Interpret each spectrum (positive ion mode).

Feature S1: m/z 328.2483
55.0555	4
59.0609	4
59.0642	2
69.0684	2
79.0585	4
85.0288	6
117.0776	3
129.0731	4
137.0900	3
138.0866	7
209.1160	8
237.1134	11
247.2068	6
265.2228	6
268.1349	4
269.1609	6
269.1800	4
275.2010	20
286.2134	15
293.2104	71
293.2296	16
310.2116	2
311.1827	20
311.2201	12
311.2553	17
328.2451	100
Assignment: Tentative formulas, best first: C18H34NO4+ (score 0.55, explains 34%). If C18H34NO4+: fragments: 293.2104 C18H29O3+, 275.2010 C18H27O2+, 247.2068 C17H27O+, 85.0288 C4H5O2+. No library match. RT 0.5 min.

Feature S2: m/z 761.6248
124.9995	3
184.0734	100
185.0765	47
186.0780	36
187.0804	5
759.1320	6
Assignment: Likely the lipid PC O-35:1 (C43H86NO7P, [M+H]+). The selected precursor is its M+1 isotope peak. RT 6.4 min.

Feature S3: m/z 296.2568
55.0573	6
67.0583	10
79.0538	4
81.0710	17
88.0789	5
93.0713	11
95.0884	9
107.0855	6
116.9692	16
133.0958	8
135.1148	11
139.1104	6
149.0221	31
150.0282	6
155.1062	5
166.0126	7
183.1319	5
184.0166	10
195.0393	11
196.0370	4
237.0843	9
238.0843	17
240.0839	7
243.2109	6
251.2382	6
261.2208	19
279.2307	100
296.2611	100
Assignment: Losses from the precursor: NH3 to 279.2307, H2O + NH3 to 261.2208. Small ions: 107.0855 C8H11+, 81.0710 C6H9+. Formula: undetermined. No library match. RT 1.0 min.

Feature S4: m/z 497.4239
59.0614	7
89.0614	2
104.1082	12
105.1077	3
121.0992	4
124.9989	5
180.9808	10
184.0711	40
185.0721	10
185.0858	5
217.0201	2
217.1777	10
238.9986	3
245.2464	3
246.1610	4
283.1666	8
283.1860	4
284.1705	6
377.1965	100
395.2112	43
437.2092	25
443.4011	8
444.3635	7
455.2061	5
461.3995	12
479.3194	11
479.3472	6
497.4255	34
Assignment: Small ions: 104.1082 C5H14NO+, 59.0614 C2H7N2+. Formula: undetermined. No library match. RT 2.3 min.

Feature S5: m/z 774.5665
184.0733	12	C5H15NO4P+
185.0759	3
186.0770	1
292.2999	1
385.2737	28
390.2757	13	C20H41NO4P+
464.3125	1
508.2814	2
633.5212	8	C36H74O6P+
756.5300	1
760.5815	2
762.5879	1
769.5918	1
770.5994	1
772.5872	1
774.5714	100	precursor
Assignment: A weak lead: PS O-36:2, C42H80NO9P, [M+H]+. RT 6.8 min.

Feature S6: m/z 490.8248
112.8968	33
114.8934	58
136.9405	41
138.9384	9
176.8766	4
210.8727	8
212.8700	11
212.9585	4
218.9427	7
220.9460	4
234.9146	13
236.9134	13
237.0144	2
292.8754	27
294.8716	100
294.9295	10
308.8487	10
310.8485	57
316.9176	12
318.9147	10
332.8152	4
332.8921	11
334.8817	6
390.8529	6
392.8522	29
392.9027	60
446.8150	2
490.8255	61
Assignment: Likely inorganic or metal-containing ion. RT 0.4 min.

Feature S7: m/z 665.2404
112.8965	7
114.8931	6
136.9390	6
138.9365	5
188.0692	10
233.0938	8	C15H14NaO+
276.8983	5
292.8707	10
315.0982	26
315.1335	34
318.9168	6
320.9224	7
333.1065	29
425.1355	6
443.1372	12	C14H28NaO14+
482.9124	7
484.9174	5
511.1948	12
528.2003	15
529.2041	42	C26H34NaO10+
564.9294	5
566.9274	5
587.2128	20
605.2178	7
629.2227	22
647.2338	30	C30H40NaO14+
648.2242	5
665.2433	100	precursor
Assignment: Tentative composition C30H42NaO15+. A better scan would help confirm this. RT 0.4 min.

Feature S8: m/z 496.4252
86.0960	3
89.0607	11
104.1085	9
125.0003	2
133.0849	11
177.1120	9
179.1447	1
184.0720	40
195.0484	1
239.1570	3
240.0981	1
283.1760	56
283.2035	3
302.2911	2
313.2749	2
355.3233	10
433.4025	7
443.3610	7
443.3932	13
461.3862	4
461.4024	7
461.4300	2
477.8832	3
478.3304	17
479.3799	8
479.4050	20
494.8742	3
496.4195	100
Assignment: Small ions: 89.0607 C4H9O2+, 86.0960 C5H12N+. Formula: undetermined. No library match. RT 3.0 min.

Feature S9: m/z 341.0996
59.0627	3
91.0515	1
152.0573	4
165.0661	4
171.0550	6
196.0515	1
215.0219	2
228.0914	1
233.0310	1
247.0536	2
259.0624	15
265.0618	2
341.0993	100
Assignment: Formula: undetermined. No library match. RT 8.9 min.

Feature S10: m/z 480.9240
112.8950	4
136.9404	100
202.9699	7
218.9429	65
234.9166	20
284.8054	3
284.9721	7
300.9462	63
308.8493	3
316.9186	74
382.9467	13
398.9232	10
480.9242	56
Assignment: Likely inorganic or metal-containing ion. RT 0.4 min.

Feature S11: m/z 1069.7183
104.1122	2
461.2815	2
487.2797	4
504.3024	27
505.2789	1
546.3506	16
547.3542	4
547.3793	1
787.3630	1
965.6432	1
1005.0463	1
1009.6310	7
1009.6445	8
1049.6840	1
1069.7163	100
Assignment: Ion formula C52H108N2NaO14P2+; adduct and structure open. Another ion of the same compound would help confirm this. RT 2.6 min.

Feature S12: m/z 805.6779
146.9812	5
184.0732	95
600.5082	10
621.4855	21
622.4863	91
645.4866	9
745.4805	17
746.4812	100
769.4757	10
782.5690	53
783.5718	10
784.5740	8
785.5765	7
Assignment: Tentative composition C45H94N2O7P+. RT 6.3 min.

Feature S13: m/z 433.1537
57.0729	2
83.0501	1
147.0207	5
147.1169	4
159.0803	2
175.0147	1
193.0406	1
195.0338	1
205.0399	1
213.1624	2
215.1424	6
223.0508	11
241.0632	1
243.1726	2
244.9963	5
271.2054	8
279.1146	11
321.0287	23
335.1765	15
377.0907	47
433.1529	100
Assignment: Losses from the precursor: C4H8 to 377.0907, H3PO4 to 335.1765. Small ions: 147.1169 C11H15+. Formula: undetermined. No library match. RT 2.3 min.

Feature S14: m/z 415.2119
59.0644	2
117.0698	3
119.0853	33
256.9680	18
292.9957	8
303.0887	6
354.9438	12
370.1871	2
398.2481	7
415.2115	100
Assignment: Tentative composition C24H31O6+. RT 1.1 min.

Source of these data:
Species: Homo sapiens
Material: fasted plasma
Clinical group: bipolar disorder (type I)
Method: positive mode QTOF
Study: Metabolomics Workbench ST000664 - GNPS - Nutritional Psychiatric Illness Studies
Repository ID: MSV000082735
